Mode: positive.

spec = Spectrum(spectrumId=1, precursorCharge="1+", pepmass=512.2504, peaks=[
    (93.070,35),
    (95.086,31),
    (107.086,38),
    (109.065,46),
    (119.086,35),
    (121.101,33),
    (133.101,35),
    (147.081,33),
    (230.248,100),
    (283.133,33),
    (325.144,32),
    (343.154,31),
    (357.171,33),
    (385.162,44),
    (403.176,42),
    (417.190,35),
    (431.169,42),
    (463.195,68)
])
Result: By mass alone: 133.101 C10H13+, 121.101 C9H13+, 119.086 C9H11+, 109.065 C7H9O+, 107.086 C8H11+, 95.086 C7H11+, 93.070 C7H9+. Formula: undetermined. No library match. RT = 562 s

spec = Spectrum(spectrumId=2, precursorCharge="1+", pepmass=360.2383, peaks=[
    (115.039,9,"C5H7O3+"),
    (149.096,8,"C10H13O+"),
    (163.112,9,"C11H15O+ loss of C7H19NO5"),
    (167.071,17,"C9H11O3+ loss of C9H23NO3"),
    (173.096,10,"C12H13O+ loss of C6H21NO5"),
    (183.139,8,"C11H19O2+ loss of C7H15NO4"),
    (184.142,14),
    (191.107,14,"C12H15O2+ loss of C6H19NO4"),
    (205.159,12),
    (219.102,8),
    (223.133,27),
    (251.128,10),
    (261.148,9),
    (269.138,18),
    (279.196,100,"C17H27O3+ loss of CH7NO3"),
    (293.175,11,"C17H25O4+ loss of CH9NO2"),
    (311.149,11),
    (325.203,10,"C18H29O5+ loss of H2O + NH3")
])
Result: Ion C18H34NO6+, likely [M+NH4]+ of C18H30O6; structure open. Confidence 0.84. RT = 565 s

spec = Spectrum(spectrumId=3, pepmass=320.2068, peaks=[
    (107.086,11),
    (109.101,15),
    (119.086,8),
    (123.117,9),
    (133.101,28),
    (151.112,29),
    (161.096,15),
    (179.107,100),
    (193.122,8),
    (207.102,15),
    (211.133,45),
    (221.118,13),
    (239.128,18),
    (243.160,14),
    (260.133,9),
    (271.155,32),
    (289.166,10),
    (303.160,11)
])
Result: Mass differences fit CH5N to 289.166. By mass alone: 123.117 C9H15+, 119.086 C9H11+, 109.101 C8H13+, 107.086 C8H11+. Formula: undetermined. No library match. RT = 565 s

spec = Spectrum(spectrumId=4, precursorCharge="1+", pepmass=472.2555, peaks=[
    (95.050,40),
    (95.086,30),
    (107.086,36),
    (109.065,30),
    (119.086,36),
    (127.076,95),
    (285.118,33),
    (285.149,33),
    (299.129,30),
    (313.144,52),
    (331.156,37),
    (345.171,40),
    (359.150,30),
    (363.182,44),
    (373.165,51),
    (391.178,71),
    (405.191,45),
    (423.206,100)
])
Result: By mass alone: 127.076 C7H11O2+, 119.086 C9H11+, 109.065 C7H9O+, 107.086 C8H11+, 95.086 C7H11+, 95.050 C6H7O+. Formula: undetermined. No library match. RT = 566 s

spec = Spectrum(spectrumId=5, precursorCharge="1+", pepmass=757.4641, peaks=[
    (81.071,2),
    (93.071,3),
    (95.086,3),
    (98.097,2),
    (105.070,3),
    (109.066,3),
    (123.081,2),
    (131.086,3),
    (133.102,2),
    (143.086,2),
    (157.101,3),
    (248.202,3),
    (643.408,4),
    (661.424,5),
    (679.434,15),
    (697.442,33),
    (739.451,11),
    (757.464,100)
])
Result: Ion C42H65N2O10+, likely [M+H]+ of C42H64N2O10; structure open. RT = 567 s

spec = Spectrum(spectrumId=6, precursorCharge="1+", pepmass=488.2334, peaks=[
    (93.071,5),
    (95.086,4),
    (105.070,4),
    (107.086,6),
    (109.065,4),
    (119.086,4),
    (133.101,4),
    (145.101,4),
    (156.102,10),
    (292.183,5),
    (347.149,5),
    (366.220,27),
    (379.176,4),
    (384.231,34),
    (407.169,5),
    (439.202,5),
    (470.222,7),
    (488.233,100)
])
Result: By mass alone: 156.102 C8H14NO2+, 145.101 C11H13+, 133.101 C10H13+, 119.086 C9H11+, 109.065 C7H9O+, 107.086 C8H11+, 105.070 C8H9+, 95.086 C7H11+, 93.071 C7H9+. Formula: undetermined. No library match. RT = 567 s

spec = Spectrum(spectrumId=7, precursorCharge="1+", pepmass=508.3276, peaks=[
    (81.070,4),
    (86.097,4,"C5H12N+"),
    (93.071,3),
    (95.050,3),
    (95.086,4,"C7H11+"),
    (104.108,100,"C5H14NO+"),
    (105.070,4),
    (107.086,5,"C8H11+"),
    (119.086,3),
    (121.102,3),
    (123.081,4),
    (132.102,23,"C6H14NO2+"),
    (133.102,4,"C10H13+"),
    (145.102,4),
    (161.096,3),
    (178.108,4,"C7H16NO4+"),
    (459.201,4),
    (508.329,72,"C28H46NO7+ (precursor)")
])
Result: Tentatively CCC=CCC=CCC=CCC=CCC=CCC(=O)OCC(O)COC(OCC[N+](C)(C)C)C(=O)[O-] or a related isomer (C28H45NO7, [M+H]+). Confidence 0.64. RT = 568 s.
Chance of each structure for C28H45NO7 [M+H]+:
  CCC=CCC=CCC=CCC=CCC=CCC(=O)OCC(O)COC(OCC[N+](C)(C)C)C(=O)[O-] (0.64)
  something else (0.36)

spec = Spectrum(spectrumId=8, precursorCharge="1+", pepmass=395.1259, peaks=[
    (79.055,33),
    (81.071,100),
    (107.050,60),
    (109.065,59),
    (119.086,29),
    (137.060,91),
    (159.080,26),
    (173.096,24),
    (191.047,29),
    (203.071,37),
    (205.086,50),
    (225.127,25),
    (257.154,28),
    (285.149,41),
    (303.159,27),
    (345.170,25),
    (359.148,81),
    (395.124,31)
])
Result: By mass alone: 119.086 C9H11+, 109.065 C7H9O+, 107.050 C7H7O+, 81.071 C6H9+, 79.055 C6H7+. Formula: undetermined. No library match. RT = 568 s

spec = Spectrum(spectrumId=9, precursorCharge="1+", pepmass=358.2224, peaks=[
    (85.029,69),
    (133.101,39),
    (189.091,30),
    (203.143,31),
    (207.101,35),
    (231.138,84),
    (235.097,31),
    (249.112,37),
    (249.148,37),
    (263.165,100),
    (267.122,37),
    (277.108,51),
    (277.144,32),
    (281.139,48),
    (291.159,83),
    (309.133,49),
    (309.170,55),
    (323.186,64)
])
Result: Mass differences fit H2O + NH3 to 323.186. Ranked ion formulas (unconfirmed): C18H32NO6+, score 0.61. If C18H32NO6+: assigned ions: 323.186 C18H27O5+, 309.170 C17H25O5+, 291.159 C17H23O4+, 281.139 C15H21O5+, 277.144 C16H21O4+, 263.165 C16H23O3+, 249.148 C15H21O3+, 231.138 C15H19O2+, 189.091 C12H13O2+, 133.101 C10H13+, 85.029 C4H5O2+. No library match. RT = 570 s

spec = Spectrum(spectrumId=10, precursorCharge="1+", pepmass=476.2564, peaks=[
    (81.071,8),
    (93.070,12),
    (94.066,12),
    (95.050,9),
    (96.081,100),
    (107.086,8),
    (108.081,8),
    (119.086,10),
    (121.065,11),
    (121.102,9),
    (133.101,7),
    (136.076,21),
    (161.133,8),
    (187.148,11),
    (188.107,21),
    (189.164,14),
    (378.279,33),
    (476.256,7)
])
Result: Mass differences fit H3PO4 to 378.279. By mass alone: 161.133 C12H17+, 136.076 C8H10NO+, 133.101 C10H13+, 121.102 C9H13+, 121.065 C8H9O+, 119.086 C9H11+, 108.081 C7H10N+, 107.086 C8H11+, 96.081 C6H10N+, 95.050 C6H7O+, 94.066 C6H8N+, 93.070 C7H9+, 81.071 C6H9+. Ranked ion formulas (unconfirmed): C26H39NO5P+, score 0.36. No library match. RT = 570 s

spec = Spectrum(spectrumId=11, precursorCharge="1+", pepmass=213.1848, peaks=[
    (79.055,24,"C6H7+ loss of C7H18O2"),
    (81.071,52,"C6H9+ loss of C7H16O2"),
    (83.086,33,"C6H11+ loss of C7H14O2"),
    (88.076,22),
    (93.071,56,"C7H9+ loss of C6H16O2"),
    (95.086,79,"C7H11+ loss of C6H14O2"),
    (97.065,22,"C6H9O+ loss of C7H16O"),
    (97.102,29,"C7H13+ loss of C6H12O2"),
    (107.086,56,"C8H11+ loss of C5H14O2"),
    (109.102,26,"C8H13+ loss of C5H12O2"),
    (111.081,24,"C7H11O+ loss of C6H14O"),
    (121.102,100),
    (125.060,29),
    (135.117,50,"C10H15+ loss of C3H10O2"),
    (139.112,27,"C9H15O+ loss of C4H10O"),
    (157.102,27),
    (177.164,26,"C13H21+ loss of 2 H2O"),
    (213.185,70,"C13H25O2+ (precursor)")
])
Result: Ion C13H25O2+, likely [M+H]+ of C13H24O2; structure open. Confidence 0.88. RT = 572 s

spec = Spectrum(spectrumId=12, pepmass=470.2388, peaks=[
    (95.050,46,"C6H7O+"),
    (107.086,40,"C8H11+"),
    (119.086,41,"C9H11+"),
    (121.101,38,"C9H13+"),
    (133.101,40,"C10H13+"),
    (255.138,38,"C17H19O2+"),
    (283.133,53),
    (301.144,51),
    (311.128,39),
    (315.159,39),
    (329.138,56),
    (343.154,48,"C20H23O5+ loss of C3H13NO4"),
    (361.164,52),
    (389.160,52,"C21H25O7+ loss of C2H11NO2"),
    (403.168,45),
    (403.220,44,"C19H33NO8+•"),
    (421.183,100),
    (470.244,44,"C23H36NO9+ (precursor)")
])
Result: The ion is C23H36NO9+. Confidence 0.99. RT = 573 s

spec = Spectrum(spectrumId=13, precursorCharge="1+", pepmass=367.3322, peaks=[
    (81.071,1),
    (83.086,1),
    (93.070,2),
    (107.086,2),
    (149.133,3,"C11H17+"),
    (166.159,6,"C11H20N+"),
    (183.186,60,"C11H23N2+ loss of C11H20O2"),
    (184.170,5,"C11H22NO+ loss of C11H21NO"),
    (349.321,48,"C22H41N2O+ loss of H2O"),
    (367.332,100,"C22H43N2O2+ (precursor)")
])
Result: [M+H]+ of C22H42N2O2, probably 1,13-diazacyclotetracosane-2,14-dione, O=C1CCCCCCCCCCNC(=O)CCCCCCCCCCN1. Class: Lactams. Confidence 0.77. RT = 573 s.
Chance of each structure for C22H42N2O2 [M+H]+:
  1,13-diazacyclotetracosane-2,14-dione, O=C1CCCCCCCCCCNC(=O)CCCCCCCCCCN1 (0.77)
  something else (0.23)

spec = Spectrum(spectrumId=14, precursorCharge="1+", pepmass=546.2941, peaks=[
    (81.071,10,"C6H9+"),
    (83.086,3),
    (85.102,8,"C6H13+"),
    (95.050,2),
    (95.086,17,"C7H11+"),
    (97.102,5,"C7H13+"),
    (107.086,2),
    (109.102,10,"C8H13+"),
    (111.117,5,"C8H15+"),
    (123.117,7,"C9H15+"),
    (137.133,3),
    (193.195,2),
    (211.206,24,"C14H27O+"),
    (229.216,5,"C14H29O2+"),
    (285.243,100,"C17H33O3+"),
    (303.253,11,"C17H35O4+"),
    (510.359,5),
    (511.259,4)
])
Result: A weak lead: SQMG 14:0, C23H44O11S, [M+NH4]+. Confidence 0.66. RT = 575 s

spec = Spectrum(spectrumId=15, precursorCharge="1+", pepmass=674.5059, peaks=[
    (81.071,8,"C6H9+"),
    (95.086,8,"C7H11+"),
    (97.066,9,"C6H9O+"),
    (107.086,8,"C8H11+"),
    (109.065,8,"C7H9O+"),
    (115.076,22,"C6H11O2+"),
    (117.091,83,"C6H13O2+"),
    (119.086,8,"C9H11+"),
    (140.144,8),
    (152.144,100,"C10H18N+"),
    (175.133,37,"C9H19O3+"),
    (224.201,56,"C14H26NO+"),
    (233.175,14,"C12H25O4+"),
    (250.217,30,"C16H28NO+"),
    (540.441,21),
    (558.453,43),
    (576.465,27),
    (656.431,23)
])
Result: The ion is C33H72NO12+. A better scan would help confirm this. Confidence 0.95. RT = 577 s

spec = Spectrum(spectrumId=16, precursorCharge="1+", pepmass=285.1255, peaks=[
    (95.088,5),
    (105.072,7),
    (119.086,6,"C9H11+ loss of C6H11ClO3"),
    (129.070,6,"C10H9+ loss of C5H13ClO3"),
    (133.101,6,"C10H13+ loss of C5H9ClO3"),
    (143.086,7,"C11H11+ loss of C4H11ClO3"),
    (147.081,5,"C10H11O+ loss of C5H11ClO2"),
    (147.117,9,"C11H15+ loss of C4H7ClO3"),
    (157.101,6,"C12H13+ loss of C3H9ClO3"),
    (171.117,33,"C13H15+ loss of C2H7ClO3"),
    (175.076,5),
    (175.112,12,"C12H15O+ loss of C3H7ClO2"),
    (189.128,17,"C13H17O+ loss of C2H5ClO2"),
    (199.112,5,"C14H15O+ loss of CH7ClO2"),
    (207.095,5,"C13H16Cl+ loss of C2H6O3"),
    (217.123,25,"C14H17O2+ loss of CH5ClO"),
    (225.105,45,"C13H18ClO+ loss of C2H4O2"),
    (253.099,100,"C14H18ClO2+ loss of CH4O")
])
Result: Best ion formula, uncertain: C15H22ClO3+. Confidence 0.64. RT = 577 s

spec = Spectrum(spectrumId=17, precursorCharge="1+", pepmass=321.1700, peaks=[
    (105.070,48,"C8H9+"),
    (107.086,52,"C8H11+"),
    (119.086,60,"C9H11+"),
    (133.101,57,"C10H13+ loss of C8H12O5"),
    (145.101,53,"C11H13+ loss of C7H12O5"),
    (159.117,54,"C12H15+ loss of C6H10O5"),
    (173.096,51,"C12H13O+ loss of C6H12O4"),
    (187.112,67,"C13H15O+ loss of C5H10O4"),
    (201.128,71,"C14H17O+ loss of C4H8O4"),
    (229.122,93,"C15H17O2+ loss of C3H8O3"),
    (229.158,48),
    (243.138,62,"C16H19O2+ loss of C2H6O3"),
    (261.149,90,"C16H21O3+ loss of C2H4O2"),
    (271.170,55),
    (289.108,53),
    (289.144,83,"C17H21O4+ loss of CH4O"),
    (289.180,59),
    (321.169,100,"C18H25O5+ (precursor)")
])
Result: Ion C18H25O5+, likely [M+H]+ of C18H24O5; structure open. Confidence 0.84. RT = 578 s

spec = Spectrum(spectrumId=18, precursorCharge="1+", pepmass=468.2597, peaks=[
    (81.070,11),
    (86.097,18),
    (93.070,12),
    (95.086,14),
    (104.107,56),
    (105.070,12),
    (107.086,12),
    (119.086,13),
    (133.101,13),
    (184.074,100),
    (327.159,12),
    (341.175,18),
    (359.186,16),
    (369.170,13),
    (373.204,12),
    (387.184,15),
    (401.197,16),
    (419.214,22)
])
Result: Ranked ion formulas (unconfirmed): C24H38NO8+, score 0.79. If C24H38NO8+: peaks explained: 401.197 C23H29O6+, 369.170 C22H25O5+, 359.186 C21H27O5+, 341.175 C21H25O4+, 133.101 C10H13+, 119.086 C9H11+, 107.086 C8H11+, 105.070 C8H9+, 95.086 C7H11+, 93.070 C7H9+, 81.070 C6H9+. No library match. RT = 578 s

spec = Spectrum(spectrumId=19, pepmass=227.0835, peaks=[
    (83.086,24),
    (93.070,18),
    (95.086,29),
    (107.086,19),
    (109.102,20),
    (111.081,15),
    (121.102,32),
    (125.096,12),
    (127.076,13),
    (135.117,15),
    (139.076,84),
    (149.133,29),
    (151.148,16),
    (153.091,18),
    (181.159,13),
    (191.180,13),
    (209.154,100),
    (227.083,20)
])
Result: By mass alone: 135.117 C10H15+, 127.076 C7H11O2+, 125.096 C8H13O+, 121.102 C9H13+, 111.081 C7H11O+, 109.102 C8H13+, 107.086 C8H11+, 95.086 C7H11+, 93.070 C7H9+, 83.086 C6H11+. Formula: undetermined. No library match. RT = 583 s

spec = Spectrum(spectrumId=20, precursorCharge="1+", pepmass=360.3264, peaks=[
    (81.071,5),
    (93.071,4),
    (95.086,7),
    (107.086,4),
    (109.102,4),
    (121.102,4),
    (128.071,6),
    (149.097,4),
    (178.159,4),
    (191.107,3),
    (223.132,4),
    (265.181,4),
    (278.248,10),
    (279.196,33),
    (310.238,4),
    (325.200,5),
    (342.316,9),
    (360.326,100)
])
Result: Best ion formula, uncertain: C24H42NO+. RT = 586 s

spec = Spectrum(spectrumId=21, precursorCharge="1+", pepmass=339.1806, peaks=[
    (105.070,88,"C8H9+"),
    (107.086,37,"C8H11+"),
    (119.086,32,"C9H11+"),
    (145.101,43,"C11H13+ loss of C7H14O6"),
    (151.076,52,"C9H11O2+ loss of C9H16O4"),
    (159.117,50,"C12H15+ loss of C6H12O6"),
    (163.076,67,"C10H11O2+ loss of C8H16O4"),
    (165.091,37,"C10H13O2+ loss of C8H14O4"),
    (173.096,54,"C12H13O+ loss of C6H14O5"),
    (187.112,84,"C13H15O+ loss of C5H12O5"),
    (205.122,49,"C13H17O2+ loss of C5H10O4"),
    (215.107,73),
    (219.138,50,"C14H19O2+ loss of C4H8O4"),
    (229.123,37,"C15H17O2+ loss of C3H10O4"),
    (233.117,45,"C14H17O3+ loss of C4H10O3"),
    (247.133,100),
    (275.128,83,"C16H19O4+ loss of C2H8O2"),
    (307.156,60)
])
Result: Ion C18H27O6+, likely [M+H]+ of C18H26O6; structure open. Confidence 0.86. RT = 587 s

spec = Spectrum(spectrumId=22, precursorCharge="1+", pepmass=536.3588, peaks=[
    (86.097,4,"C5H12N+"),
    (104.107,100,"C5H14NO+"),
    (132.102,23,"C6H14NO2+"),
    (178.108,6,"C7H16NO4+"),
    (536.359,72,"C30H50NO7+ (precursor)")
])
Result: The ion is C30H50NO7+. A better scan would help confirm this. Confidence 0.91. RT = 588 s

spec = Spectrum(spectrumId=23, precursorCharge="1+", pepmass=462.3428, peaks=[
    (86.097,4),
    (104.107,100,"C5H14NO+"),
    (132.102,21,"C6H14NO2+"),
    (462.343,92,"C24H48NO7+ (precursor)")
])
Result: Tentatively LDGCC 14:0, CCCCCCCCCCCCCC(=O)OCC(O)COC(OCC[N+](C)(C)C)C(=O)[O-] or a related isomer (C24H47NO7, [M+H]+). Confidence 0.63. RT = 592 s.
Chance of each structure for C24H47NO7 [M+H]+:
  LDGCC 14:0, CCCCCCCCCCCCCC(=O)OCC(O)COC(OCC[N+](C)(C)C)C(=O)[O-] (0.63)
  something else (0.37)

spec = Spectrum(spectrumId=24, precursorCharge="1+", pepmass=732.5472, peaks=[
    (81.071,6,"C6H9+"),
    (87.045,4),
    (93.071,4,"C7H9+"),
    (95.050,4),
    (97.065,7,"C6H9O+"),
    (99.081,9,"C6H11O+"),
    (101.096,7,"C6H13O+"),
    (109.066,4),
    (115.076,26,"C6H11O2+"),
    (117.091,100,"C6H13O2+"),
    (131.086,3),
    (135.081,3),
    (145.101,3),
    (157.123,4),
    (175.133,44,"C9H19O3+"),
    (233.175,17,"C12H25O4+"),
    (270.315,9,"C18H40N+"),
    (291.218,3)
])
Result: Tentatively PPG (12), CC(O)COC(C)COC(C)COC(C)COC(C)COC(C)COC(C)COC(C)COC(C)COC(C)COC(C)COC(C)CO (C36H74O13, [M+NH4]+). Class: Organooxygen compounds. Confidence 0.66. RT = 592 s.
Chance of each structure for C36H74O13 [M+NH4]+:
  PPG (12), CC(O)COC(C)COC(C)COC(C)COC(C)COC(C)COC(C)COC(C)COC(C)COC(C)COC(C)COC(C)CO (0.66)
  OCCCOCCCOCCCOCCCOCCCOCCCOCCCOCCCOCCCOCCCOCCCOCCCO (0.05)
  something else (0.29)

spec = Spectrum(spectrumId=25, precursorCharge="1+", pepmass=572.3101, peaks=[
    (81.071,31,"C6H9+"),
    (83.086,19,"C6H11+"),
    (93.070,12,"C7H9+"),
    (95.086,24,"C7H11+"),
    (97.102,18,"C7H13+"),
    (107.086,15,"C8H11+"),
    (109.102,17,"C8H13+"),
    (121.102,44,"C9H13+"),
    (123.117,18,"C9H15+"),
    (135.117,40,"C10H15+"),
    (137.133,14,"C10H17+"),
    (149.133,20,"C11H17+"),
    (163.148,9,"C12H19+"),
    (219.211,68,"C16H27+"),
    (237.221,100,"C16H29O+"),
    (255.232,19,"C16H31O2+"),
    (311.258,92,"C19H35O3+"),
    (329.269,29,"C19H37O4+")
])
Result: Likely the lipid SQMG 16:1 (C25H46O11S, [M+NH4]+). Confidence 0.79. RT = 593 s

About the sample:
Source given for the study: environmental samples
Acquired on: Q Exactive
Material: seawater dissolved organic matter
Extract: solid-phase extraction, PPL cartridge
Setting: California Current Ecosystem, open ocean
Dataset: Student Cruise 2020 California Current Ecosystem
Tags: DOM, Ocean, CCE
